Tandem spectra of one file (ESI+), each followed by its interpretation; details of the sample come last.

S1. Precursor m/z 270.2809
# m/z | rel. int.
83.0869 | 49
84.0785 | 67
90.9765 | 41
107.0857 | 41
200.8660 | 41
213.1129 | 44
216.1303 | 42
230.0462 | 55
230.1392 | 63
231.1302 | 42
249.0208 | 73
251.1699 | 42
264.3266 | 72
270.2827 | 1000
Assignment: Ion formula probably C17H36NO+. This scan alone may not settle the call. Elutes at 8.1 min.

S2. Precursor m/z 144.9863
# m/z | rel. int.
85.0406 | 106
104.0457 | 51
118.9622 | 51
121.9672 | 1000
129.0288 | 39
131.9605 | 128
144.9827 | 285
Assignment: Ion formula probably C5H2N2NaS+. Some main peaks are unassigned, so the spectrum may be mixed. Elutes at 8.0 min.

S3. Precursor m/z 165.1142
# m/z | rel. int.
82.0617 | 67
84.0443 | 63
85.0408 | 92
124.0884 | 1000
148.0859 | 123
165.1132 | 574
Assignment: Ion formula probably C8H13N4+. Estimated probability 0.72. Elutes at 8.2 min.
Peak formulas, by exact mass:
  165.1132 = C8H13N4+ precursor
  148.0859 = C8H10N3+
  124.0884 = C6H10N3+

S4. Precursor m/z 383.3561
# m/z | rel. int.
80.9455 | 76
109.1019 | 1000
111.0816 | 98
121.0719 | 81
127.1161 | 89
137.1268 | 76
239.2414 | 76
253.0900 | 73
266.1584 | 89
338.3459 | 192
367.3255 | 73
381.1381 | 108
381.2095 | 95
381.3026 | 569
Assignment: Ion formula probably C24H47O3+. This scan alone may not settle the call. Estimated probability 0.89. Elutes at 7.7 min.
Peak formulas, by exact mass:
  367.3255 = C23H43O3+
  111.0816 = C7H11O+
  109.1019 = C8H13+

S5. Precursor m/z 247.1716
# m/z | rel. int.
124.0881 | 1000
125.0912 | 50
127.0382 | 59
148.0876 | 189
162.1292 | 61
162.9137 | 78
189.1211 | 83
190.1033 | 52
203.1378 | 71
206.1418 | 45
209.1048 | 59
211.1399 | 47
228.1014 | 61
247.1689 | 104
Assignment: Ion formula probably C16H23O2+. This scan alone may not settle the call. Estimated probability 0.63. Elutes at 8.1 min.

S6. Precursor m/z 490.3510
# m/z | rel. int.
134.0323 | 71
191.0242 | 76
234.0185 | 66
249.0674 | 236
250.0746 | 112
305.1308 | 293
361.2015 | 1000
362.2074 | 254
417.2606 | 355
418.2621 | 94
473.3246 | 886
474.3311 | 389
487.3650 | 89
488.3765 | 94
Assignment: Ion formula probably C29H48NO5+. This ion alone may not settle the call. Estimated probability 0.51. Elutes at 8.2 min.
Peak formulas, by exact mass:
  473.3246 = C29H45O5+
  417.2606 = C25H37O5+
  361.2015 = C21H29O5+
  250.0746 = C12H12NO5+

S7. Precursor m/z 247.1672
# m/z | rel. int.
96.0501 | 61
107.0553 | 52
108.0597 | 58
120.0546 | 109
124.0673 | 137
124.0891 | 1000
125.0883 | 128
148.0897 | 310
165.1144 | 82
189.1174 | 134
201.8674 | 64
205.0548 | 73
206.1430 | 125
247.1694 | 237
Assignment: Ion formula probably C16H23O2+. Estimated probability 0.72. Elutes at 7.9 min.

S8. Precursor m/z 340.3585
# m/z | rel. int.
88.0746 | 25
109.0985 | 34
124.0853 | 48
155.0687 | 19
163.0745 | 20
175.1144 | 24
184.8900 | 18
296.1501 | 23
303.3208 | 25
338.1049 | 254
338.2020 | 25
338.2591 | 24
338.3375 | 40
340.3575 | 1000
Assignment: Ion formula probably C22H46NO+. This scan alone may not settle the call. Elutes at 8.5 min.

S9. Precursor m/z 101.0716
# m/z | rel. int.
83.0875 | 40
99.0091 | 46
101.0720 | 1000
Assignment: Ion formula probably C4H9N2O+. Elutes at 7.9 min.

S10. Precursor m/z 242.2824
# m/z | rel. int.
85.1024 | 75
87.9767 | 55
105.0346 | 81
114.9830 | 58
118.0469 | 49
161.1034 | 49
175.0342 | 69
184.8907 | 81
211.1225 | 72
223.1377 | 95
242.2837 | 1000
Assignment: Ion formula C16H36N+; adduct and structure open. This scan alone may not settle the call. Elutes at 8.8 min.

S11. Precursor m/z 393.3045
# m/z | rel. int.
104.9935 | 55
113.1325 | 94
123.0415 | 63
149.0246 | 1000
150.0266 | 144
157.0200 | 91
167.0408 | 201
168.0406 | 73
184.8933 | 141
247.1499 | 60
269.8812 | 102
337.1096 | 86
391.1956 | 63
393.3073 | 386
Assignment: Ion formula probably C24H41O4+. This scan alone may not settle the call. Estimated probability 0.83. Elutes at 8.2 min.
Peak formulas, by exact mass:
  149.0246 = C8H5O3+
  113.1325 = C8H17+

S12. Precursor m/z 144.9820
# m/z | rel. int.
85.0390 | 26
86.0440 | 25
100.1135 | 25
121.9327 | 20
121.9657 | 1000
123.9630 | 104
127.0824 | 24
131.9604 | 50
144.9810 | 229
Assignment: Ion formula probably C5H2N2NaS+. This scan alone may not settle the call. Some main peaks are unassigned, so the spectrum may be mixed. Elutes at 8.6 min.

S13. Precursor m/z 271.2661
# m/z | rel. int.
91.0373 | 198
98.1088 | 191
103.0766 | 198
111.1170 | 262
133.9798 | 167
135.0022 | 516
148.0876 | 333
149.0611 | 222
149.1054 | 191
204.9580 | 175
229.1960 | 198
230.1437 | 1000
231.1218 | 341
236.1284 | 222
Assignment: Ion formula probably C17H35O2+. This scan alone may not settle the call. Elutes at 7.8 min.

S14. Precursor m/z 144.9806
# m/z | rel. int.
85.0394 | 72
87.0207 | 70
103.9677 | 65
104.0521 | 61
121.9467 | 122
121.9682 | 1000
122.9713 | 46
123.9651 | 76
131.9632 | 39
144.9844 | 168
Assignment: Ion formula probably C2H7ClO3P+. This scan alone may not settle the call. Some main peaks are unassigned, so the spectrum may be mixed. Elutes at 8.2 min.

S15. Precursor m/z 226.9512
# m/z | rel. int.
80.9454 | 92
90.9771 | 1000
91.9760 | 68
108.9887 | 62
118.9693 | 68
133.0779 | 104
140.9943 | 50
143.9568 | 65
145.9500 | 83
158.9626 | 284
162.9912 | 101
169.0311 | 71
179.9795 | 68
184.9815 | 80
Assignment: Reads as inorganic or metal-containing ion. Estimated probability 0.80. Elutes at 8.8 min.

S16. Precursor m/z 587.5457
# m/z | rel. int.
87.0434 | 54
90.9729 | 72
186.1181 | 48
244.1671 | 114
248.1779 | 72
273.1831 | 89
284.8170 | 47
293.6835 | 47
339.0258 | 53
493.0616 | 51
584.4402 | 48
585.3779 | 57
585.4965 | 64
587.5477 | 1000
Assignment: Ion formula probably C36H72N2NaO2+. This ion alone may not settle the call. Elutes at 8.7 min.

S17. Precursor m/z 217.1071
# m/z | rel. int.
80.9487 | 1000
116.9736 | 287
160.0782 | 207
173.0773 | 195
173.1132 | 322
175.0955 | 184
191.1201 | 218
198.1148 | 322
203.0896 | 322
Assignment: Reads as inorganic or metal-containing ion. This scan alone may not settle the call. Estimated probability 0.68. Elutes at 8.4 min.

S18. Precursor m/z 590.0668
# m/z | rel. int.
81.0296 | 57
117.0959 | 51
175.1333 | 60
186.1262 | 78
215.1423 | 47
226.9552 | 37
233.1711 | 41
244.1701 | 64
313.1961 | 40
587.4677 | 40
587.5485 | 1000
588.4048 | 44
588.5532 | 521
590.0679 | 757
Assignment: Reads as inorganic or metal-containing ion. This scan alone may not settle the call. Estimated probability 0.74. Elutes at 8.8 min.

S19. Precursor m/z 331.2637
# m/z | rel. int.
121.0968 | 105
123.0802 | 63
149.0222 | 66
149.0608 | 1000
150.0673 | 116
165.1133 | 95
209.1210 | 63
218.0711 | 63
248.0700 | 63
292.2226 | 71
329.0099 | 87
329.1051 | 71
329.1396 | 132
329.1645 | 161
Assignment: Ion formula probably C22H35O2+. Estimated probability 0.52. Elutes at 7.7 min.
Peak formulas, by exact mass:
  149.0608 = C9H9O2+
  123.0802 = C8H11O+

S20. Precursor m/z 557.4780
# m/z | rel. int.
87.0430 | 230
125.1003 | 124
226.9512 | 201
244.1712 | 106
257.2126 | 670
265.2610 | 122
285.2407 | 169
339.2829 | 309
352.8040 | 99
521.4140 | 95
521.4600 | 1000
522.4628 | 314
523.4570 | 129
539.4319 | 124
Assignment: Ion formula probably C33H65O6+. Estimated probability 0.73. Elutes at 8.7 min.
Peak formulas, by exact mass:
  521.4600 = C33H61O4+
  285.2407 = C17H33O3+
  257.2126 = C15H29O3+
  87.0430 = C4H7O2+
Possible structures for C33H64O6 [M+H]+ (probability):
  16-hydroxyhexadecanoyloxymethyl 16-hydroxyhexadecanoate, O=C(CCCCCCCCCCCCCCCO)OCOC(=O)CCCCCCCCCCCCCCCO (0.08)
  2,4-bis(14-hydroxytetradecyl)pentanedioic acid, O=C(O)C(CCCCCCCCCCCCCCO)CC(CCCCCCCCCCCCCCO)C(=O)O (0.03)
  other (0.89)

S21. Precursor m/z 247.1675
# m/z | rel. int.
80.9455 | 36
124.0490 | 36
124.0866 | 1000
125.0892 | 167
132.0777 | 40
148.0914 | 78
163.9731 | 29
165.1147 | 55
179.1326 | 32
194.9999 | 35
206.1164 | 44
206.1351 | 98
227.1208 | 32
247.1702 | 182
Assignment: Ion formula probably C12H19N6+. This scan alone may not settle the call. Estimated probability 0.88. Elutes at 8.5 min.
Peak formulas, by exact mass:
  247.1702 = C12H19N6+ precursor
  165.1147 = C8H13N4+
  124.0866 = C6H10N3+

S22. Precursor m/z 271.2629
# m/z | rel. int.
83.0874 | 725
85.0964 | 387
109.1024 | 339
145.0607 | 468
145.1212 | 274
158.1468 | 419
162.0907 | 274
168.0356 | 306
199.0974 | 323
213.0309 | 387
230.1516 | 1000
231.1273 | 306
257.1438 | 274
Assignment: Ion formula C17H35O2+; adduct and structure open. This scan alone may not settle the call. Elutes at 7.8 min.

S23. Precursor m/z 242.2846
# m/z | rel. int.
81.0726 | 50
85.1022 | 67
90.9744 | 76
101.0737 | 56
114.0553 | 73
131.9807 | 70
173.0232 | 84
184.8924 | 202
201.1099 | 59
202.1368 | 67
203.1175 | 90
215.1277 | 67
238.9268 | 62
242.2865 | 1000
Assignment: Ion formula C16H36N+; adduct and structure open. This scan alone may not settle the call. Elutes at 8.4 min.

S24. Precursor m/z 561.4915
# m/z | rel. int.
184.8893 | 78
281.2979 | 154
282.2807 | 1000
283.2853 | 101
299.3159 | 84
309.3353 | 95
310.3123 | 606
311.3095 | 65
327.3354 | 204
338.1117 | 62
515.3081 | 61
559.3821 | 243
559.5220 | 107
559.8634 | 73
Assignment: Ion formula probably C36H65O4+. This scan alone may not settle the call. Some main peaks are unassigned, so the spectrum may be mixed. Elutes at 8.8 min.

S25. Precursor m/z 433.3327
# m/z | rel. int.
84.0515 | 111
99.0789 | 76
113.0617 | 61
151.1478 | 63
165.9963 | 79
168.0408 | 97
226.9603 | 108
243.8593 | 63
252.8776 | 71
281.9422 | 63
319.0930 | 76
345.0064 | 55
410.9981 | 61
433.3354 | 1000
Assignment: Ion formula probably C27H45O4+. This scan alone may not settle the call. Elutes at 7.8 min.

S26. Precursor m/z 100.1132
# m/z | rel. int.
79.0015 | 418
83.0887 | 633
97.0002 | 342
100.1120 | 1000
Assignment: Ion formula C6H14N+; adduct and structure open. This scan alone may not settle the call. Elutes at 8.1 min.

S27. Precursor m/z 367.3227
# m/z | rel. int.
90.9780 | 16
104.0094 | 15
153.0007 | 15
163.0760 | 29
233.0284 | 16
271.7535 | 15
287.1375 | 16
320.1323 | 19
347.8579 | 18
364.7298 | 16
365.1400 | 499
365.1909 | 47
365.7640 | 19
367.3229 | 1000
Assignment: Ion formula probably C21H44NaO3+. This scan alone may not settle the call. Elutes at 8.0 min.

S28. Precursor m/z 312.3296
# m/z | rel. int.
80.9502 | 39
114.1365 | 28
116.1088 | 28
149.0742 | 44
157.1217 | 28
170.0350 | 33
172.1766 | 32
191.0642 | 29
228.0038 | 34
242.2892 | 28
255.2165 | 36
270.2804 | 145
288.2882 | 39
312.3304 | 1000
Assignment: Ion formula probably C20H42NO+. This scan alone may not settle the call. Elutes at 7.9 min.

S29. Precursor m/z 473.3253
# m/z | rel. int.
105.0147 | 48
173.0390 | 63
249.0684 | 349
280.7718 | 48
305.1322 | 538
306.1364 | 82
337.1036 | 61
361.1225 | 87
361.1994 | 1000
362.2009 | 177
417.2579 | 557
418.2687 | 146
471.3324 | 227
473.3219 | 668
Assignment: C29H46O3P+; most likely C29H45O3P as [M+H]+. No structure assigned. Likely class: Benzene and substituted derivatives. Estimated probability 0.89. Elutes at 8.2 min.
Peak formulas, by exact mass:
  473.3219 = C29H46O3P+ precursor
  417.2579 = C25H38O3P+
  305.1322 = C17H22O3P+
Possible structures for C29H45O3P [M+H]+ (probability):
  CC(C)(C)c1ccc(OP(C)(=O)Oc2ccc(C(C)(C)C)cc2C(C)(C)C)c(C(C)(C)C)c1 (0.25)
  bis(2,4-ditert-butylphenyl) methyl phosphite, COP(Oc1ccc(C(C)(C)C)cc1C(C)(C)C)Oc1ccc(C(C)(C)C)cc1C(C)(C)C (0.14)
  Cc1cc(C(C)(C)C)c(OP(O)Oc2ccc(C(C)(C)C)cc2C(C)(C)C)c(C(C)(C)C)c1 (0.11)
  other (0.50)

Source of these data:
Organism or sample type: Homo sapiens
MS platform: impact
Study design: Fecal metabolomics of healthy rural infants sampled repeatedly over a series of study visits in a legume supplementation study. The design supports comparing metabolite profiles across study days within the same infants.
Time: day 18
Extract: ethanol-water (9:1)
Material: feces
Method: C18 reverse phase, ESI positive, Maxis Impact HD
Clinical group: healthy
Title: Malawi Legume Study
Tags: Stool, metabolomics
Accession: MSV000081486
